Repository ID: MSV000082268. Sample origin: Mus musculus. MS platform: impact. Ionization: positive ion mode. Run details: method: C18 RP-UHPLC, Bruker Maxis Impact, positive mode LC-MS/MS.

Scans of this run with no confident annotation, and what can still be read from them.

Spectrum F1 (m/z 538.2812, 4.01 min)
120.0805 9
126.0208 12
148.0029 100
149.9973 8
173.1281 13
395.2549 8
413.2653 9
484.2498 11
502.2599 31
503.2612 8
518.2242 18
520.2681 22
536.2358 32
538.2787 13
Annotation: C26H45NNaO7S+; most likely C26H45NO7S as [M+Na]+. No structure assigned. Class: Steroids and steroid derivatives. (p = 0.97).
Possible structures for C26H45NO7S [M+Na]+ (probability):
taurohyocholic acid, CC(CCC(=O)NCCS(=O)(=O)O)C1CCC2C3C(O)C(O)C4CC(O)CCC4(C)C3CCC12C (0.30)
CC(CCC(=O)NCCS(=O)(=O)O)C1CCC2C3C(O)CC4CC(O)CCC4(C)C3C(O)CC12C (0.04)
CC(CCC(=O)NCCS(=O)(=O)O)C1CCC2C3CC(O)C4CC(O)CCC4(C)C3CC(O)C12C (0.04)
something else (0.62)
Assigned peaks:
538.2787 C26H45NNaO7S+ (precursor)
520.2681 C26H43NNaO6S+ (loss of H2O)
413.2653 C24H38NaO4+ (loss of C2H7NO3S)
149.9973 C5H5NNaOS+
126.0208 C2H8NO3S+

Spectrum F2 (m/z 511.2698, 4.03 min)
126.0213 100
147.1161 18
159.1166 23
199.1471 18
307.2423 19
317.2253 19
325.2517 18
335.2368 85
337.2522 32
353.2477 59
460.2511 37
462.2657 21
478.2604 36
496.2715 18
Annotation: Neutral losses: C6H8O6 to 335.2368. Small ions: 159.1166 C12H15+.

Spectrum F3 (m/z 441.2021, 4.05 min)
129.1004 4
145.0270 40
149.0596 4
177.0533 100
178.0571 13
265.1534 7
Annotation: [M+H]+ of C24H28N2O6, probably Diferuloyl putrescine, COc1cc(C=CC(=O)NCCCCNC(=O)C=Cc2ccc(O)c(OC)c2)ccc1O. (p = 0.84).
Possible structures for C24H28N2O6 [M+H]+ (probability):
Diferuloyl putrescine, COc1cc(C=CC(=O)NCCCCNC(=O)C=Cc2ccc(O)c(OC)c2)ccc1O (0.84)
something else (0.16)
Assigned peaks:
265.1534 C14H21N2O3+ (loss of C10H8O3)
177.0533 C10H9O3+ feruloyl acylium
149.0596 C9H9O2+
145.0270 C9H5O2+
